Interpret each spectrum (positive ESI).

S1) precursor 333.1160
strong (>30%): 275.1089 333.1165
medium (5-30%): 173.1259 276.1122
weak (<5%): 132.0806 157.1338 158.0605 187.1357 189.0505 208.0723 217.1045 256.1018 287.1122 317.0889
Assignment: Small ions: 132.0806 C9H10N+. Elutes at 2.4 min.

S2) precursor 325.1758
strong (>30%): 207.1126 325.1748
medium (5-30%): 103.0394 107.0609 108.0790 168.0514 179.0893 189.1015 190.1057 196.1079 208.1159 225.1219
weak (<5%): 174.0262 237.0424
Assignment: Tentative composition C16H25N2O5+. This scan alone may not settle the call. (p = 0.80). Elutes at 2.5 min.
Assigned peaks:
  m/z 325.1748 C16H25N2O5+ precursor
  m/z 225.1219 C11H17N2O3+
  m/z 207.1126 C11H15N2O2+
  m/z 189.1015 C11H13N2O+
  m/z 107.0609 C6H7N2+
  m/z 103.0394 C4H7O3+

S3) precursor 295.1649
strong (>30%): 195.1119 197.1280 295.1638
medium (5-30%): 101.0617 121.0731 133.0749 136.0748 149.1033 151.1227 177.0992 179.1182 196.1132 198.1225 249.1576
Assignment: Tentative composition C15H23N2O4+. (p = 0.64). Elutes at 2.6 min.
Assigned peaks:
  m/z 295.1638 C15H23N2O4+ precursor
  m/z 249.1576 C14H21N2O2+ loss of CH2O2
  m/z 197.1280 C10H17N2O2+ loss of C5H6O2
  m/z 195.1119 C10H15N2O2+
  m/z 179.1182 C10H15N2O+
  m/z 151.1227 C9H15N2+
  m/z 136.0748 C8H10NO+
  m/z 133.0749 C8H9N2+

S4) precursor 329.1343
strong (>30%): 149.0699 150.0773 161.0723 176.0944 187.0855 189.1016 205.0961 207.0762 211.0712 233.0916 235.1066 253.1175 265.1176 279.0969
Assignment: Likely formula C14H20N2O7 ([M+H]+, ion C14H21N2O7+). (p = 0.90). Elutes at 2.8 min.
Assigned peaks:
  m/z 279.0969 C13H15N2O5+ loss of CH6O2
  m/z 265.1176 C13H17N2O4+ loss of CH2O2 + H2O
  m/z 253.1175 C12H17N2O4+ loss of C2H4O3
  m/z 235.1066 C12H15N2O3+ loss of C2H6O4
  m/z 233.0916 C12H13N2O3+ loss of C2H8O4
  m/z 211.0712 C9H11N2O4+
  m/z 207.0762 C10H11N2O3+
  m/z 205.0961 C11H13N2O2+
  m/z 189.1016 C11H13N2O+
  m/z 187.0855 C11H11N2O+
  m/z 176.0944 C10H12N2O+•
  m/z 150.0773 C8H10N2O+•
  m/z 149.0699 C8H9N2O+
Possible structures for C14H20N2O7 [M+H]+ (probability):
  CC=C(NC1=C(OC)C(=NCC(=O)O)CC(O)(CO)C1)C(=O)O, p=21%
  COC1=C(NC(C(=O)O)C(C)O)C=C(CO)CC1=NCC(=O)O (in silico), p=7%
  other, p=72%

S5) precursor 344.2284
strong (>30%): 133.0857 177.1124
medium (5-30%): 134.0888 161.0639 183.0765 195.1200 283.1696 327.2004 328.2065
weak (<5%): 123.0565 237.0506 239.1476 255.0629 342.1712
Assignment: [M+NH4]+ of C14H30O8; best candidate, uncertain: heptaethylene glycol, OCCOCCOCCOCCOCCOCCOCCO. This scan alone may not settle the call. (p = 0.54). Elutes at 2.9 min.
Assigned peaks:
  m/z 327.2004 C14H31O8+ loss of NH3
  m/z 239.1476 C10H23O6+
  m/z 177.1124 C8H17O4+
  m/z 133.0857 C6H13O3+
Possible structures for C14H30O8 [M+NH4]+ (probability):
  heptaethylene glycol, OCCOCCOCCOCCOCCOCCOCCO, p=54%
  other, p=46%

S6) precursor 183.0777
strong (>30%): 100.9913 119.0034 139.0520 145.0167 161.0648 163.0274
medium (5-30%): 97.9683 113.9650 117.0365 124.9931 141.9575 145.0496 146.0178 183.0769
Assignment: Tentative composition C6H16O4P+. The call may need more than this one scan. Some main peaks are unassigned, so the spectrum may be mixed. Elutes at 2.9 min.

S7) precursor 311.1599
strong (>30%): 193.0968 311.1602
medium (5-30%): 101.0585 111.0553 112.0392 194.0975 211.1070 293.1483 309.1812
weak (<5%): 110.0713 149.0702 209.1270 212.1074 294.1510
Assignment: Tentative composition C15H23N2O5+. (p = 0.59). Elutes at 3.0 min.
Assigned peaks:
  m/z 311.1602 C15H23N2O5+ precursor
  m/z 293.1483 C15H21N2O4+ loss of H2O
  m/z 211.1070 C10H15N2O3+
  m/z 209.1270 C11H17N2O2+
  m/z 193.0968 C10H13N2O2+
  m/z 149.0702 C8H9N2O+
  m/z 112.0392 C5H6NO2+
  m/z 111.0553 C5H7N2O+
  m/z 101.0585 C5H9O2+

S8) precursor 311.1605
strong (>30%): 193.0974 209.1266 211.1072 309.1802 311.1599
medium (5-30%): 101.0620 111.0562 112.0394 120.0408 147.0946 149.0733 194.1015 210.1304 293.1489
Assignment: Neutral losses: H2O to 293.1489. Small ions: 112.0394 C5H6NO2+. Ranked ion formulas (unconfirmed): C15H23N2O5+, score 0.24. Elutes at 3.0 min.

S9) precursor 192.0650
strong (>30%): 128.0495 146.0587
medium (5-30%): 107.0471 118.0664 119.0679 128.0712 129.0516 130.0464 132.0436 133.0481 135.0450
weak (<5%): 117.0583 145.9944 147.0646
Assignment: Likely formula C10H9NO3 ([M+H]+, ion C10H10NO3+). This scan alone may not settle the call. (p = 0.84). Elutes at 3.1 min.
Assigned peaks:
  m/z 146.0587 C9H8NO+ loss of CH2O2
  m/z 132.0436 C8H6NO+ loss of C2H4O2
  m/z 128.0495 C9H6N+ loss of CH2O2 + H2O
Possible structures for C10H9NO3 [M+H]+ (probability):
  (2-oxo-2,3-dihydro-1H-indol-3-yl)acetic acid, O=C(O)CC1C(O)=Nc2ccccc21, p=10%
  other, p=90%

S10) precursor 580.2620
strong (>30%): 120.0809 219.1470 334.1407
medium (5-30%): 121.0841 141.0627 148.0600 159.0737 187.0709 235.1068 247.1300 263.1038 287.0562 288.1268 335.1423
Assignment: Small ions: 120.0809 C8H10N+. Commonly read as 120.0809 (phenylalanine immonium), though other structures fit. Elutes at 3.1 min.

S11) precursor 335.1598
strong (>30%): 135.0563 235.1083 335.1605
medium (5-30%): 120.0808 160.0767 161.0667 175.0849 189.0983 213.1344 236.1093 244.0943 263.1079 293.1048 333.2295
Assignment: Small ions: 120.0808 C8H10N+. Elutes at 3.2 min.

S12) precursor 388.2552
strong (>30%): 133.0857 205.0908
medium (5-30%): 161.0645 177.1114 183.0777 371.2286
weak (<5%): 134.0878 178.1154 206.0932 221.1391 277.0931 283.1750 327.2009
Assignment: Composition C16H38NO9+; not identified further. Some main peaks are unassigned, so the spectrum may be mixed. Elutes at 3.2 min.

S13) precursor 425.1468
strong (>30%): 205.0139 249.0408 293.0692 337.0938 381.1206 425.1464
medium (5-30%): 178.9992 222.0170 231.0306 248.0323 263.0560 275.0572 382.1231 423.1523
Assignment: Likely iron adduct ion: FeC17H32NO6Na+. (p = 0.68). Elutes at 3.2 min.

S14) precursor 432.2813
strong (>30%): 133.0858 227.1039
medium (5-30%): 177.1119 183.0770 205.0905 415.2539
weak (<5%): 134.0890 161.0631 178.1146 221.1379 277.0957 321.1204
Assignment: Composition C18H42NO10+; not identified further. This scan alone may not settle the call. Some main peaks are unassigned, so the spectrum may be mixed. Elutes at 3.4 min.

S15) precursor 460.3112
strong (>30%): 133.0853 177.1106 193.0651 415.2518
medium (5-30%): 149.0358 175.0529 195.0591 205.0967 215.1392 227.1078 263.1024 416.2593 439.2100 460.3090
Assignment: Neutral losses: C2H7N to 415.2518. Elutes at 3.5 min.

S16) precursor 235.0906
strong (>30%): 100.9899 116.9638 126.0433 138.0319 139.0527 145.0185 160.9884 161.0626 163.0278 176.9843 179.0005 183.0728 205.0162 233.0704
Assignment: Likely iron adduct ion: FeC11H19N2+. This scan alone may not settle the call. (p = 0.81). Elutes at 3.5 min.

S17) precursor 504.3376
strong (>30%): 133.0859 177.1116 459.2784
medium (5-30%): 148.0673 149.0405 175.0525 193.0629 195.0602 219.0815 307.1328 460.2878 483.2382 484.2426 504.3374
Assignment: Tentative composition C22H50NO11+. The call may need more than this one scan. (p = 0.70). Elutes at 3.7 min.
Assigned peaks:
  m/z 504.3374 C22H50NO11+ precursor
  m/z 459.2784 C20H43O11+ loss of C2H7N
  m/z 193.0629 C14H9O+
  m/z 177.1116 C8H17O4+
  m/z 133.0859 C6H13O3+
Possible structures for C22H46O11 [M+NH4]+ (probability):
  CCOCCOCCOCCOCCOCCOCCOCCOCCOCCOCCO, p=6%
  OCCOCCOCCOCCOCCCCOCCOCCOCCOCCOCCO, p=4%
  other, p=90%

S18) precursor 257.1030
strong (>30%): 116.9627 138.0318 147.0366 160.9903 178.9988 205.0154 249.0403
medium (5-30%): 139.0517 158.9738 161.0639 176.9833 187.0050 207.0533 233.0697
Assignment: Likely metal adduct ion. (p = 0.71). Elutes at 3.7 min.

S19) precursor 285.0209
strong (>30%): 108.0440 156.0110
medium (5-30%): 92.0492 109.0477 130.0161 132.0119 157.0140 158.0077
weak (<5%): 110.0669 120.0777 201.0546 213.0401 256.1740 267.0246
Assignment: [M+H]+ of C10H9ClN4O2S, probably Sulfachloropyridazine, Nc1ccc(S(=O)(=O)Nc2ccc(Cl)nn2)cc1. Class: Benzene and substituted derivatives. This scan alone may not settle the call. (p = 0.74). Elutes at 3.7 min.
Assigned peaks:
  m/z 156.0110 C6H6NO2S+
  m/z 130.0161 C4H5ClN3+
  m/z 108.0440 C6H6NO+
  m/z 92.0492 C6H6N+
Possible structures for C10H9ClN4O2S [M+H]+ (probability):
  Sulfachloropyridazine, Nc1ccc(S(=O)(=O)Nc2ccc(Cl)nn2)cc1, p=74%
  Sulfaclozine, Nc1ccc(S(=O)(=O)Nc2cncc(Cl)n2)cc1, p=10%
  other, p=16%

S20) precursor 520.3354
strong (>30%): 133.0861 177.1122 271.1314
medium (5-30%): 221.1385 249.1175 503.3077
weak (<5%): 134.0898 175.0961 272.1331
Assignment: Small ions: 133.0861 C6H13O3+. Commonly read as 133.0861 (polyethylene glycol unit), though other structures fit. Elutes at 3.8 min.

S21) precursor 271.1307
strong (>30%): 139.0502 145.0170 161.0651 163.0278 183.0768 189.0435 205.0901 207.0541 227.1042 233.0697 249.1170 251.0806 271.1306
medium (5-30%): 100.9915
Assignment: Likely calcium adduct ion: CaC9H24N2O3Na+. (p = 0.55). Elutes at 3.8 min.

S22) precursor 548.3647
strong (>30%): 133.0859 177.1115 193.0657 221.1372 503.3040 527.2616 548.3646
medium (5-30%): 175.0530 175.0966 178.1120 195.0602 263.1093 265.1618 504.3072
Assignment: Neutral losses: C2H7N to 503.3040. Small ions: 133.0859 C6H13O3+. Commonly read as 133.0859 (polyethylene glycol unit), though other structures fit. Elutes at 3.8 min.

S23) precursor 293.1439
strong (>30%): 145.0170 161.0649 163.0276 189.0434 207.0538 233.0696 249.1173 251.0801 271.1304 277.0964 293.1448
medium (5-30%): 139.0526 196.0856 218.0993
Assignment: Likely calcium adduct ion: CaC15H25O3+. (p = 0.55). Elutes at 4.0 min.

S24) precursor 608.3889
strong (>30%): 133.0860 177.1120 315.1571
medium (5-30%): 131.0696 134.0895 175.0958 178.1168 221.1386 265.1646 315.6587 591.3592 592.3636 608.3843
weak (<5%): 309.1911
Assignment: [M+NH4]+ of C26H54O14, probably HO-PEG13-OH, OCCOCCOCCOCCOCCOCCOCCOCCOCCOCCOCCOCCOCCO. Class: Organooxygen compounds. (p = 0.73). Elutes at 4.1 min.
Assigned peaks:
  m/z 608.3843 C26H58NO14+ precursor
  m/z 591.3592 C26H55O14+ loss of NH3
  m/z 315.1571 C19H23O4+
  m/z 309.1911 C14H29O7+
  m/z 265.1646 C12H25O6+
  m/z 221.1386 C10H21O5+
  m/z 177.1120 C8H17O4+
  m/z 175.0958 C8H15O4+
  m/z 133.0860 C6H13O3+
  m/z 131.0696 C6H11O3+
Possible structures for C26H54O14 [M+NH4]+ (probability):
  HO-PEG13-OH, OCCOCCOCCOCCOCCOCCOCCOCCOCCOCCOCCOCCOCCO, p=73%
  other, p=27%

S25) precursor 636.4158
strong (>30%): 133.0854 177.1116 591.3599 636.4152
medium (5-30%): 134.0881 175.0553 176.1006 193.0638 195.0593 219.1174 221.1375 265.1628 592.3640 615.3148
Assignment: Tentative composition C28H62NO14+. The call may need more than this one scan. (p = 0.64). Elutes at 4.1 min.
Assigned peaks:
  m/z 636.4152 C28H62NO14+ precursor
  m/z 591.3599 C26H55O14+ loss of C2H7N
  m/z 265.1628 C12H25O6+
  m/z 221.1375 C10H21O5+
  m/z 219.1174 C17H15+
  m/z 193.0638 C14H9O+
  m/z 177.1116 C8H17O4+
  m/z 133.0854 C6H13O3+
Possible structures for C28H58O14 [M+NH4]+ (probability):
  COCCOCCOCCOCCOCCOCCOCCOCCOCCOCCOCCOCCOCCOC, p=26%
  other, p=74%

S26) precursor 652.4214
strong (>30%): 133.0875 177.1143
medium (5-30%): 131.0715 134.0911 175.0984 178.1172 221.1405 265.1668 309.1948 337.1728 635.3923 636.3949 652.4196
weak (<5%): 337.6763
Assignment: Tentative composition C32H62NO12+. The call may need more than this one scan. (p = 0.70). Elutes at 4.2 min.
Assigned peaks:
  m/z 652.4196 C32H62NO12+ precursor
  m/z 221.1405 C13H19NO2+•
  m/z 177.1143 C11H15NO+•
  m/z 175.0984 C11H13NO+•

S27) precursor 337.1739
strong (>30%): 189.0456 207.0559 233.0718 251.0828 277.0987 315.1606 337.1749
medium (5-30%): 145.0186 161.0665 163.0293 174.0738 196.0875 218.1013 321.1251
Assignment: Likely calcium adduct ion: CaC17H29O4+. (p = 0.61). Elutes at 4.2 min.

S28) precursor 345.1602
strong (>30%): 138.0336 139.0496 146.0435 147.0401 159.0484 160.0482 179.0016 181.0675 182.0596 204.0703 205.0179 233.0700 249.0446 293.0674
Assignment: Small ions: 139.0496 C6H7N2O2+. Elutes at 4.3 min.

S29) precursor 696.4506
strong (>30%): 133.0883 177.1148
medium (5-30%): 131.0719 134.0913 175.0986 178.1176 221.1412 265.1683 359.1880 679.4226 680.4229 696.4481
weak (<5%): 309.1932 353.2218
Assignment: Neutral losses: NH3 to 679.4226. Ranked ion formulas (unconfirmed): C47H58N3O2+, score 0.13. Elutes at 4.3 min.

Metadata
Species: Homo sapiens
Mass spectrometer: maXis
Study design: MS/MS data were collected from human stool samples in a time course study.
Method: maXis instrument, MS/MS
Material: stool
Data set: Human Stool Study from Human Stool
Tags: Human, Time Course, Stool
Accession: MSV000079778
